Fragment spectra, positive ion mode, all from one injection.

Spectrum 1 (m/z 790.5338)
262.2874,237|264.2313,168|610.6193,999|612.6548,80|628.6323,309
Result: Tentative composition C45H77NO8P+. A better scan would help confirm this. Some main peaks are unassigned, so the spectrum may be mixed. It comes off at 3202 s.

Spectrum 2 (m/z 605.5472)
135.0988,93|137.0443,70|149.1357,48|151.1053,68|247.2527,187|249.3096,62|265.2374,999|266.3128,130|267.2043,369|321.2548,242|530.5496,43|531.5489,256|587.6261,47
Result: Tentative composition C39H73O4+. It comes off at 3179 s.

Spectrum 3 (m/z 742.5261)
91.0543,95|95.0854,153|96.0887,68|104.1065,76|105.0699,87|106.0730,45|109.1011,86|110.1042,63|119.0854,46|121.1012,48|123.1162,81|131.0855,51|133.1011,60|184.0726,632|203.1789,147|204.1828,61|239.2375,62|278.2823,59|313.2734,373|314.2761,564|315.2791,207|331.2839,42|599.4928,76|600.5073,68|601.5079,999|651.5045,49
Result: Precursor loses C2H8NO4P to 601.5079. By mass alone: 133.1011 C10H13+, 131.0855 C10H11+, 123.1162 C9H15+, 109.1011 C8H13+, 105.0699 C8H9+, 104.1065 C5H14NO+, 95.0854 C7H11+, 91.0543 C7H7+. No confident formula. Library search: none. It comes off at 3168 s.

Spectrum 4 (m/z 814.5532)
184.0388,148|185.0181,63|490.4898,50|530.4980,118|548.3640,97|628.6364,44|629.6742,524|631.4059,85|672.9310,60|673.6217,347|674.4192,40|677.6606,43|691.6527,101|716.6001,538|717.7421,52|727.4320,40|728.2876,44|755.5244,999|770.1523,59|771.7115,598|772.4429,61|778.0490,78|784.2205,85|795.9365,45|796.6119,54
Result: Tentatively the lipid PS 36:0 (C42H82NO10P, [M+Na]+). It comes off at 3188 s.

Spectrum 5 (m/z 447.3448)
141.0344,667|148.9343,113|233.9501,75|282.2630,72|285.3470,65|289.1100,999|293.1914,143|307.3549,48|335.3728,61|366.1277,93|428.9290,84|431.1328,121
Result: Tentative composition C28H47O4+. A better scan would help confirm this. It comes off at 3202 s.

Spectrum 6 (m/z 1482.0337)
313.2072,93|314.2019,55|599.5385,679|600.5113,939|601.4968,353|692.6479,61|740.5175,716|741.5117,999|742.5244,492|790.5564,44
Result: Tentative composition C83H151O17P2+. A better scan would help confirm this. Some main peaks are unassigned, so the spectrum may be mixed. It comes off at 3172 s.

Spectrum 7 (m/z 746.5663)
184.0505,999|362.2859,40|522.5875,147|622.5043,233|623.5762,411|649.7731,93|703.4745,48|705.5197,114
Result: Probably PC 33:1, C41H80NO8P, as [M+H]+. It comes off at 3151 s.
Annotated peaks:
- 184.0505: C12H8O2+•

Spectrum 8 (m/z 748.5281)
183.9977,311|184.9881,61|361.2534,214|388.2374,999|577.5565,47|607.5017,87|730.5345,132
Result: Ion C43H75NO7P+, likely [M+H]+ of C43H74NO7P; structure open. Likely class: Glycerophospholipids. A better scan would help confirm this. It comes off at 3156 s.
Annotated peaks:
- 361.2534: C26H33O+

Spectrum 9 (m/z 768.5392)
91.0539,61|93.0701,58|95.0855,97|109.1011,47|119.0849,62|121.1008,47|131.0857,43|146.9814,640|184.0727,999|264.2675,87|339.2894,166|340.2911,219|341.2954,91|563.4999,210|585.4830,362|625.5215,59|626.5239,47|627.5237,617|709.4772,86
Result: Precursor loses C2H8NO4P to 627.5237. By mass alone: 119.0849 C9H11+, 95.0855 C7H11+, 93.0701 C7H9+, 91.0539 C7H7+. No confident formula. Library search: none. It comes off at 3192 s.

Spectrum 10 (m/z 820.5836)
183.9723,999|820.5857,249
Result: Tentative composition C47H83NO8P+. A better scan would help confirm this. Some main peaks are unassigned, so the spectrum may be mixed. It comes off at 3165 s.

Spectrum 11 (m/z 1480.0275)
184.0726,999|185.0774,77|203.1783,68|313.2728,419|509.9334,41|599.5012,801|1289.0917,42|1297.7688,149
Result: Probably PE 36:4, C41H74NO8P, as [2M+H]+. Another ion of the same compound would help confirm this. It comes off at 3171 s.
Annotated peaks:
- 184.0726: C5H15NO4P+
- 203.1783: C15H23+
- 313.2728: C19H37O3+

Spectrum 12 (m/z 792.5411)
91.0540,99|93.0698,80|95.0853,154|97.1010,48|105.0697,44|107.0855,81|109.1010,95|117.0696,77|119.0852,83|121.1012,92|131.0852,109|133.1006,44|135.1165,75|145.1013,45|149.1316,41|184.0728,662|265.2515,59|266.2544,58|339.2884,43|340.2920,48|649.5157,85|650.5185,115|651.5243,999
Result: Precursor loses C2H8NO4P to 651.5243. By mass alone: 135.1165 C10H15+, 131.0852 C10H11+, 121.1012 C9H13+, 119.0852 C9H11+, 117.0696 C9H9+, 109.1010 C8H13+, 107.0855 C8H11+, 95.0853 C7H11+, 93.0698 C7H9+, 91.0540 C7H7+. No confident formula. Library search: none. It comes off at 3149 s.

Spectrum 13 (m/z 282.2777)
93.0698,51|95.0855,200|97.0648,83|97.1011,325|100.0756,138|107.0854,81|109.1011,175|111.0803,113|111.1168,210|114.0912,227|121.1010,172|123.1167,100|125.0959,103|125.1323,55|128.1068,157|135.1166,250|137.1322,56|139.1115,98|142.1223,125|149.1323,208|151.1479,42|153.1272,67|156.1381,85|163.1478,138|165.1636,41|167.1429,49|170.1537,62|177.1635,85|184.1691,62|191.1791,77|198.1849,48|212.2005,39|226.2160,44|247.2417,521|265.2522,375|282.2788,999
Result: Tentatively the lipid FA 18:1 amide (C18H35NO, [M+H]+). It comes off at 3167 s.
Annotated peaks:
- 93.0698: C7H9+ (C11H27NO lost)
- 95.0855: C7H11+ (C11H25NO lost)
- 97.0648: C6H9O+ (C12H27N lost)
- 97.1011: C7H13+ (C11H23NO lost)
- 100.0756: C5H10NO+ (C13H26 lost)
- 107.0854: C8H11+ (C10H25NO lost)
- 109.1011: C8H13+ (C10H23NO lost)
- 111.0803: C7H11O+ (C11H25N lost)
- 111.1168: C8H15+ (C10H21NO lost)
- 114.0912: C6H12NO+ (C12H24 lost)
- 121.1010: C9H13+ (C9H23NO lost)
- 123.1167: C9H15+ (C9H21NO lost)
- 125.0959: C8H13O+ (C10H23N lost)
- 125.1323: C9H17+ (C9H19NO lost)
- 128.1068: C7H14NO+ (C11H22 lost)
- 135.1166: C10H15+ (C8H21NO lost)
- 137.1322: C10H17+ (C8H19NO lost)
- 139.1115: C9H15O+ (C9H21N lost)
- 142.1223: C8H16NO+ (C10H20 lost)
- 149.1323: C11H17+ (C7H19NO lost)
- 151.1479: C11H19+ (C7H17NO lost)
- 153.1272: C10H17O+ (C8H19N lost)
- 156.1381: C9H18NO+ (C9H18 lost)
- 165.1636: C12H21+ (C6H15NO lost)
- 167.1429: C11H19O+ (C7H17N lost)
- 170.1537: C10H20NO+ (C8H16 lost)
- 184.1691: C11H22NO+ (C7H14 lost)
- 198.1849: C12H24NO+ (C6H12 lost)
- 212.2005: C13H26NO+ (C5H10 lost)
- 226.2160: C14H28NO+ (C4H8 lost)
- 247.2417: C18H31+ (H2O + NH3 lost)
- 265.2522: C18H33O+ (NH3 lost)
- 282.2788: C18H36NO+ precursor

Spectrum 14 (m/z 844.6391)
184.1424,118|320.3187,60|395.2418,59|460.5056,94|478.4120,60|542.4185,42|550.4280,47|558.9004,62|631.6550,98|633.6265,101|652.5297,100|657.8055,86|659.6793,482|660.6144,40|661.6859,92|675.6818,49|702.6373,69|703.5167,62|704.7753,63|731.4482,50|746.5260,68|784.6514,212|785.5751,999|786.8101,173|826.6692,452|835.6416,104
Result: Tentative composition C47H91NO9P+. A better scan would help confirm this. It comes off at 3183 s.

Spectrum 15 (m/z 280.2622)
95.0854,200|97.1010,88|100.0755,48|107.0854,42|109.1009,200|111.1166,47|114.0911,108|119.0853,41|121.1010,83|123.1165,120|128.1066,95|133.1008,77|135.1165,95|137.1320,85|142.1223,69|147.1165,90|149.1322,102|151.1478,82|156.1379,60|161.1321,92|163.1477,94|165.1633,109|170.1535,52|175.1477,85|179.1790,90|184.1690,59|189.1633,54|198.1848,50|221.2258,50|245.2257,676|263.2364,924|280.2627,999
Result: Probably FA 18:2 amide, C18H33NO, as [M+H]+. It comes off at 3169 s.
Annotated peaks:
- 95.0854: C7H11+ (C11H23NO lost)
- 97.1010: C7H13+ (C11H21NO lost)
- 100.0755: C5H10NO+ (C13H24 lost)
- 107.0854: C8H11+ (C10H23NO lost)
- 109.1009: C8H13+ (C10H21NO lost)
- 111.1166: C8H15+ (C10H19NO lost)
- 114.0911: C6H12NO+ (C12H22 lost)
- 119.0853: C9H11+ (C9H23NO lost)
- 121.1010: C9H13+ (C9H21NO lost)
- 123.1165: C9H15+ (C9H19NO lost)
- 128.1066: C7H14NO+ (C11H20 lost)
- 133.1008: C10H13+ (C8H21NO lost)
- 135.1165: C10H15+ (C8H19NO lost)
- 137.1320: C10H17+ (C8H17NO lost)
- 142.1223: C8H16NO+ (C10H18 lost)
- 147.1165: C11H15+ (C7H19NO lost)
- 149.1322: C11H17+ (C7H17NO lost)
- 151.1478: C11H19+ (C7H15NO lost)
- 156.1379: C9H18NO+ (C9H16 lost)
- 163.1477: C12H19+ (C6H15NO lost)
- 165.1633: C12H21+ (C6H13NO lost)
- 170.1535: C10H20NO+ (C8H14 lost)
- 179.1790: C13H23+ (C5H11NO lost)
- 184.1690: C11H22NO+ (C7H12 lost)
- 198.1848: C12H24NO+ (C6H10 lost)
- 221.2258: C16H29+ (C2H5NO lost)
- 245.2257: C18H29+ (H2O + NH3 lost)
- 263.2364: C18H31O+ (NH3 lost)
- 280.2627: C18H34NO+ precursor

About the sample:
Organism or sample type: Mus musculus
Instrument: LTQ Orbitrap Velos
Preparation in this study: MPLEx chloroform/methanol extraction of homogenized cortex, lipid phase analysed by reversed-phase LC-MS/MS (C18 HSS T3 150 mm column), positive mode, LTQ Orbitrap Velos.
This injection: strain: C57BL/6J; treatment: West Nile virus E218A mutant; time: 1 days; material: brain cortex; method: LC-MS/MS lipidomics, positive mode, C18 150 mm; extract: MPLEx chloroform/methanol, lipid phase
Project: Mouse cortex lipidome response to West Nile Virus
